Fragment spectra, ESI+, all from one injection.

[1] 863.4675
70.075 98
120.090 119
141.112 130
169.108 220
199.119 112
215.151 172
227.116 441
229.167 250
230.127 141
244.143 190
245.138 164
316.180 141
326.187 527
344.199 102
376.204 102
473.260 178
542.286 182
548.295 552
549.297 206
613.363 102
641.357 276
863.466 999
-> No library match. No confident formula. RT = 3.7 min

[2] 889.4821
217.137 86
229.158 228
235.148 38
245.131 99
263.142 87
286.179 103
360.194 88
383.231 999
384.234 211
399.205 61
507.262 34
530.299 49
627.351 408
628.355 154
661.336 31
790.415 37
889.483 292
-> Tentatively CCC(C)C(NC(=O)C1CCCN1C(=O)CNC(=O)C1CCCN1C(=O)C(Cc1ccccc1)NC(=O)C1CCCN1C(=O)C(Cc1ccc(O)cc1)NC(=O)C(N)C(C)C)C(=O)O or a related isomer (C46H64N8O10, [M+H]+). Likely class: Carboxylic acids and derivatives. RT = 3.8 min.
Annotated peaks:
229.158: C16H21O+
889.483: C46H65N8O10+ (precursor)
Structure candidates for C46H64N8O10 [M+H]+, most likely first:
CCC(C)C(NC(=O)C1CCCN1C(=O)CNC(=O)C1CCCN1C(=O)C(Cc1ccccc1)NC(=O)C1CCCN1C(=O)C(Cc1ccc(O)cc1)NC(=O)C(N)C(C)C)C(=O)O (38%)
something else (62%)

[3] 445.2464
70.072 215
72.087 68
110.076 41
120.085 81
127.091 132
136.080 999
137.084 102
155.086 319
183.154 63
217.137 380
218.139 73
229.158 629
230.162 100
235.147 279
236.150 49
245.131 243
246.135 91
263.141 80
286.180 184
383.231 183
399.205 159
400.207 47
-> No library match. No confident formula. Losses from the precursor: C2H6O to 399.205. RT = 3.8 min

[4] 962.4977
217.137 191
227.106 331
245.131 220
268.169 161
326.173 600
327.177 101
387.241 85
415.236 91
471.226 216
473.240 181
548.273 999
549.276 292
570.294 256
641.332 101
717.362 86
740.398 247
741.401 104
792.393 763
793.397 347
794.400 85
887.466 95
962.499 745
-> C48H68N9O12+; most likely C48H67N9O12 as [M+H]+. No structure assigned. RT = 3.8 min.
Annotated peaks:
268.169: C18H22NO+
887.466: C46H63N8O10+ loss of C2H5NO2
962.499: C48H68N9O12+ (precursor)
Structure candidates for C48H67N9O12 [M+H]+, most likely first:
CC(NC(=O)C(N)C(C)C)C(=O)N1CCCC1C(=O)NC(Cc1ccccc1)C(=O)N1CCCC1C(=O)NC(CCC(=O)O)C(=O)NC(C(=O)NC(Cc1ccccc1)C(=O)NCC(=O)O)C(C)C (in silico) (14%)
something else (86%)

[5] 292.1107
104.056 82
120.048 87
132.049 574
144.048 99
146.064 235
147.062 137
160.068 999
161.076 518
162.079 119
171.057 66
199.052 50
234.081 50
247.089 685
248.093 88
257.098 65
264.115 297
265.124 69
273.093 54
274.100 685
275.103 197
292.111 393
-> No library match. Formula candidates: C14H18N3O2S+ (82% of fragment height). Losses from the precursor: H2O to 274.100, CO to 264.115, CH3NO to 247.089, C5H8O4 to 160.068. RT = 3.9 min

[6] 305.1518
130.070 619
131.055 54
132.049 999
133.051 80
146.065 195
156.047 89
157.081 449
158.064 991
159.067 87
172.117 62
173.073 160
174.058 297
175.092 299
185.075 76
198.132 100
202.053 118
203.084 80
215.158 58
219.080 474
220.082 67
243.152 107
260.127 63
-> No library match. Formula candidates: C13H25N2O4S+ (90% of fragment height). RT = 4.0 min

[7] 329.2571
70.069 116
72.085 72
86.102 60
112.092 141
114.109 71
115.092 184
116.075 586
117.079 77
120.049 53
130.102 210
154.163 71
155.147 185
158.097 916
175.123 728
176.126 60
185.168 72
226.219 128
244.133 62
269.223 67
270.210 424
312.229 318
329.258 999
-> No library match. No confident formula. Losses from the precursor: NH3 to 312.229. RT = 4.1 min

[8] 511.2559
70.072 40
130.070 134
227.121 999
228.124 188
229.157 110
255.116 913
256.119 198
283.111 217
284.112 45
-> C27H35N4O6+; most likely C27H34N4O6 as [M+H]+. No structure assigned. RT = 4.1 min

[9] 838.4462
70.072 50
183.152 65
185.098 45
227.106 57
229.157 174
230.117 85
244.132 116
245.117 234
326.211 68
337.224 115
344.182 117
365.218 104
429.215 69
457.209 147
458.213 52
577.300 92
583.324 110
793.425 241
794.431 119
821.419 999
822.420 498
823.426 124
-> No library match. No confident formula. Losses from the precursor: NH3 to 821.419, CH3NO to 793.425. RT = 4.2 min

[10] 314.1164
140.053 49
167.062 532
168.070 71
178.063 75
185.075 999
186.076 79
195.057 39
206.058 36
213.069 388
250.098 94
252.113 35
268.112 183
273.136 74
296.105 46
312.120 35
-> Ion formula probably C16H16N3O4+. A better scan would help confirm this. Some main peaks are unassigned, so the spectrum may be mixed. RT = 4.3 min

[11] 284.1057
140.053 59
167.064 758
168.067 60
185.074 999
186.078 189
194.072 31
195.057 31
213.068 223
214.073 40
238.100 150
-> Ion formula probably C15H14N3O3+. A better scan would help confirm this. Some main peaks are unassigned, so the spectrum may be mixed. RT = 4.6 min

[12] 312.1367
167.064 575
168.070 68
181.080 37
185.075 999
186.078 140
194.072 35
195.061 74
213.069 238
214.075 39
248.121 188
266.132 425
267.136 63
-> Ion formula probably C17H18N3O3+. The call may need more than this one scan. Some main peaks are unassigned, so the spectrum may be mixed. RT = 5.1 min

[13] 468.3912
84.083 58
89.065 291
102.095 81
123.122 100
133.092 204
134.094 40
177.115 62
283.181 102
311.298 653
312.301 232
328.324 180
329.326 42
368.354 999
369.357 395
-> Composition C24H54NO7+; not identified further. A better scan would help confirm this. RT = 6.3 min

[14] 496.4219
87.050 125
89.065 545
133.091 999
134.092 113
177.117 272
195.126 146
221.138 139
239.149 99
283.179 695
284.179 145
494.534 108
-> Composition C26H58NO7+; not identified further. A better scan would help confirm this. Some main peaks are unassigned, so the spectrum may be mixed. RT = 6.9 min

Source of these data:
Species: Staphylococcus aureus
Instrument: maXis
Preparation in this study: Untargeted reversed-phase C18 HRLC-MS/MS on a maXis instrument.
Medium: RPMI
Method: RP-C18 untargeted LC-MS/MS, maXis
Study: UCSD U01 iARM Set01 COM01 RPMI Metabolomics Untargeted RP-C18
Tags: UCSD U01
MassIVE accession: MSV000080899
